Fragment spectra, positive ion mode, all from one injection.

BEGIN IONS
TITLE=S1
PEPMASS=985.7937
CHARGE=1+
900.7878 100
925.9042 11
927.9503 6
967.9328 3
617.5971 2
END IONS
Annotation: Best ion formula, uncertain: C63H105N2O6+. Another ion of the same compound would help confirm this. Observed at 1592 s.
Assigned peaks: 900.7878 C61H104O4+•

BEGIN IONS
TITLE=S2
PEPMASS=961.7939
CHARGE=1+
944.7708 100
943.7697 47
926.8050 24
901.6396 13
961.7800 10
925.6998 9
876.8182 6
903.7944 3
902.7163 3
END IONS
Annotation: Best ion formula, uncertain: C61H105N2O6+. Another ion of the same compound would help confirm this. Observed at 1601 s.
Assigned peaks: 944.7708 C61H102NO6+ (loss of NH3)

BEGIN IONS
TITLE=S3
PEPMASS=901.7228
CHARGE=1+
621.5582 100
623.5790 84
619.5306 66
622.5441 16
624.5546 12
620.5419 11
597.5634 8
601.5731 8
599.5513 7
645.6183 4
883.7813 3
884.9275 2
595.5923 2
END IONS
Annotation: Likely formula C57H98O6 ([M+Na]+, ion C57H98NaO6+). Class: Glycerolipids. A better scan would help confirm this. Observed at 1618 s.
Assigned peaks: 601.5731 C37H77O5+; 619.5306 C39H71O5+; 645.6183 C43H81O3+

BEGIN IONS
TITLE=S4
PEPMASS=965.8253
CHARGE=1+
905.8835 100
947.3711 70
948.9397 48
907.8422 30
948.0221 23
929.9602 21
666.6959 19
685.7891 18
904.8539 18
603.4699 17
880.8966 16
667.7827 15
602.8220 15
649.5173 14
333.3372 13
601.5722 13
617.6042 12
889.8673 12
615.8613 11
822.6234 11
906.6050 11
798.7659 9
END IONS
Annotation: Best ion formula, uncertain: C61H109N2O6+. Another ion of the same compound would help confirm this. Observed at 1652 s.

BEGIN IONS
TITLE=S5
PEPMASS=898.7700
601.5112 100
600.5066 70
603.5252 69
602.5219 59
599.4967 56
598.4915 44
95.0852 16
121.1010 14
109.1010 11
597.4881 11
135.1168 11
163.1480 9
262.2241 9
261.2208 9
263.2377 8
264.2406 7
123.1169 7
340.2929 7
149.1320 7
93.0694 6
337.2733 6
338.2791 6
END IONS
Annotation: Composition C57H102NO6+; not identified further. The selected precursor is its M+2 isotope peak. Observed at 1618 s.

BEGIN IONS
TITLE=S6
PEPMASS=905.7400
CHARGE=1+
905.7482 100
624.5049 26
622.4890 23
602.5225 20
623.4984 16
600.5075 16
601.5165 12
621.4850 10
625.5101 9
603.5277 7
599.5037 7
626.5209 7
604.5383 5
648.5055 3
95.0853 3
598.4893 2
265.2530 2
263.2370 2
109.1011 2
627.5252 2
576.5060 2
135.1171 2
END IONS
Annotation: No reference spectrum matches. Formula: undetermined. Small ions: 135.1171 C10H15+, 109.1011 C8H13+, 95.0853 C7H11+. Observed at 1642 s.

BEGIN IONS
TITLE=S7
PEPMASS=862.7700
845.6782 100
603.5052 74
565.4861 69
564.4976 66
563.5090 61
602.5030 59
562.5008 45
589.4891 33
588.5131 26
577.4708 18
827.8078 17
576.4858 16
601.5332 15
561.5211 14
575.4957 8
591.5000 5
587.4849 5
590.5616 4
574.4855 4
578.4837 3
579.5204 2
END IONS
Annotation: Best ion formula, uncertain: C54H102NO6+. The selected precursor is its M+2 isotope peak. Observed at 1648 s.

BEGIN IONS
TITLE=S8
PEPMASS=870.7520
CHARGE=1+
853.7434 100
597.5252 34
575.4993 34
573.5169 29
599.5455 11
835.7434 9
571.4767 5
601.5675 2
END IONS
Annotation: Best ion formula, uncertain: C55H100NO6+. Observed at 1614 s.

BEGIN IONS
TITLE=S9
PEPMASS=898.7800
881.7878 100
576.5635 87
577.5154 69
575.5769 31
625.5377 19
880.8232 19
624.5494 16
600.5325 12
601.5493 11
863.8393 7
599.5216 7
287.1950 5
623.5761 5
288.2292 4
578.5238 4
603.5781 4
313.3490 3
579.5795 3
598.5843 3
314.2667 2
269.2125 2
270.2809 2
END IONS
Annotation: Best ion formula, uncertain: C57H104NO6+. A better scan would help confirm this. Observed at 1628 s.

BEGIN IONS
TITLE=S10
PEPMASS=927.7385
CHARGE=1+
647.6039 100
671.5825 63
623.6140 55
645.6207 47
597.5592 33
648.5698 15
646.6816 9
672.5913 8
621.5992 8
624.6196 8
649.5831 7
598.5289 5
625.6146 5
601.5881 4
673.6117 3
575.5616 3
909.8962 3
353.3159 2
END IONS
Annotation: Composition C59H100NaO6+; not identified further. A better scan would help confirm this. Observed at 1626 s.

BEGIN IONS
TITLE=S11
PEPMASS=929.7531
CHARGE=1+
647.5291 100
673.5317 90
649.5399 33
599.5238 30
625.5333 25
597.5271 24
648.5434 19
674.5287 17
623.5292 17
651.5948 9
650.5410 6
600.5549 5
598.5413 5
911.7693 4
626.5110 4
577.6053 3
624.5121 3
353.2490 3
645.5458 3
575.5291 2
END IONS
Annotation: Composition C59H102NaO6+; not identified further. A better scan would help confirm this. Observed at 1651 s.

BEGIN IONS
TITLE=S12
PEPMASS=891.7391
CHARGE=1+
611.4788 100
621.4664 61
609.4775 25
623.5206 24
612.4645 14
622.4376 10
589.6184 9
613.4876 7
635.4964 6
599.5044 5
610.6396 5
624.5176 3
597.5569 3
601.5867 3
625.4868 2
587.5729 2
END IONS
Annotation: Composition C56H100NaO6+; not identified further. A better scan would help confirm this. Observed at 1652 s.

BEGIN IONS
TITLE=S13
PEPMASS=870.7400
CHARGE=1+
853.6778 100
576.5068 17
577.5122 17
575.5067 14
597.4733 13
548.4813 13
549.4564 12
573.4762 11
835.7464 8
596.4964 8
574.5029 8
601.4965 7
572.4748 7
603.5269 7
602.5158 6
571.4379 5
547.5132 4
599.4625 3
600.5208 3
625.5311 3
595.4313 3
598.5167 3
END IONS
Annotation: Best ion formula, uncertain: C55H98NO6+. The selected precursor is its M+2 isotope peak. Observed at 1596 s.

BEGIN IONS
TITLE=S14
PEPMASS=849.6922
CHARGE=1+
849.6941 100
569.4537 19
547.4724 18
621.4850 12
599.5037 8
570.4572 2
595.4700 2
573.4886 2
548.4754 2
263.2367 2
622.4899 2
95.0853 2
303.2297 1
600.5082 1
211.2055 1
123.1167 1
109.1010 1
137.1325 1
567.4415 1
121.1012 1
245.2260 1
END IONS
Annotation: Best ion formula, uncertain: C53H94NaO6+. Observed at 1603 s.
Assigned peaks: 95.0853 C7H11+; 109.1010 C8H13+; 123.1167 C9H15+; 211.2055 C14H27O+; 263.2367 C18H31O+; 303.2297 C18H32NaO2+; 547.4724 C35H63O4+; 573.4886 C37H65O4+; 599.5037 C39H67O4+; 621.4850 C39H66NaO4+; 849.6941 C53H94NaO6+ (precursor)

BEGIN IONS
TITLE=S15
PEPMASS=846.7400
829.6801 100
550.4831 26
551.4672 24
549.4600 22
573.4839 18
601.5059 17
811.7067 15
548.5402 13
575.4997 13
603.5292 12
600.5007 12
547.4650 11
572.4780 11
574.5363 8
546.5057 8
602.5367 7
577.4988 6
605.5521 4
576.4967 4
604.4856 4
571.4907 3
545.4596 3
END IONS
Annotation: Composition C53H98NO6+; not identified further. The selected precursor is its M+2 isotope peak. Observed at 1613 s.

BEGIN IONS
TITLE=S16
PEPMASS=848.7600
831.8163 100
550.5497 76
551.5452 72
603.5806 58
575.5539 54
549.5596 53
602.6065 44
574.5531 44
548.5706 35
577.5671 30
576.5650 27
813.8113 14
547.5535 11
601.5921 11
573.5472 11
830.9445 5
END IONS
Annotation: Composition C53H100NO6+; not identified further. The selected precursor is its M+2 isotope peak. Observed at 1631 s.

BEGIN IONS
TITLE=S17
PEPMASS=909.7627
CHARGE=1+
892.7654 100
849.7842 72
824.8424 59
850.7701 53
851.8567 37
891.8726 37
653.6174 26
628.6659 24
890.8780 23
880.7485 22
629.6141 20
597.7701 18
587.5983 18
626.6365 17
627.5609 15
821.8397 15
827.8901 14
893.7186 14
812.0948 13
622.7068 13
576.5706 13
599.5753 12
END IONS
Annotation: Best ion formula, uncertain: C57H101N2O6+. Another ion of the same compound would help confirm this. Observed at 1592 s.

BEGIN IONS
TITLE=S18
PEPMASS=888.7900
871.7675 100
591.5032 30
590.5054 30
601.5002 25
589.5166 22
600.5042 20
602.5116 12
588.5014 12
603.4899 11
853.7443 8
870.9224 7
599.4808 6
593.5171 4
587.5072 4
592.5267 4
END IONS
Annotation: Composition C56H104NO6+; not identified further. The selected precursor is its M+2 isotope peak. Observed at 1652 s.

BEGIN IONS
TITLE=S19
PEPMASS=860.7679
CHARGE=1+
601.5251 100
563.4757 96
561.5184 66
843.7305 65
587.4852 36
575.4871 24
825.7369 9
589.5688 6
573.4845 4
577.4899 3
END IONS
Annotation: Best ion formula, uncertain: C54H102NO6+. A better scan would help confirm this. Observed at 1646 s.

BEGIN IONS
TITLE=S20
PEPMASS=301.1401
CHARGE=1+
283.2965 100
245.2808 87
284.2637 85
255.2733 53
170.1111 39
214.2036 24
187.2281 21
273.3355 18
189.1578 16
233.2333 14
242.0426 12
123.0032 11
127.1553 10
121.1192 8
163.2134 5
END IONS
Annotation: Composition C16H22NaO4+; not identified further. Another ion of the same compound would help confirm this. Much of the strong signal is not assigned to this ion. Observed at 1597 s.

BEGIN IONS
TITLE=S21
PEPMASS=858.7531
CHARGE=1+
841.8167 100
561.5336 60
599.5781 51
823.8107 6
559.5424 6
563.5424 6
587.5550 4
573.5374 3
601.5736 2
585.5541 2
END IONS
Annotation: Best ion formula, uncertain: C54H100NO6+. Observed at 1620 s.

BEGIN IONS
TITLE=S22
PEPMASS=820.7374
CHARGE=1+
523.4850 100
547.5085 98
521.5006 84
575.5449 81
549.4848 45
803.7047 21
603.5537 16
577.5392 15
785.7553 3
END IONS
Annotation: Best ion formula, uncertain: C51H98NO6+. Observed at 1630 s.

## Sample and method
Species: Homo sapiens
Acquired on: LTQ Velos ETD
Preparation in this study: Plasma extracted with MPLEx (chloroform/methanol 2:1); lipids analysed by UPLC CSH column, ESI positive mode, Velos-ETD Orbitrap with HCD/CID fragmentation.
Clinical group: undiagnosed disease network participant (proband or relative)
Material: blood plasma
Method: LC-MS/MS lipidomics, positive mode
Project: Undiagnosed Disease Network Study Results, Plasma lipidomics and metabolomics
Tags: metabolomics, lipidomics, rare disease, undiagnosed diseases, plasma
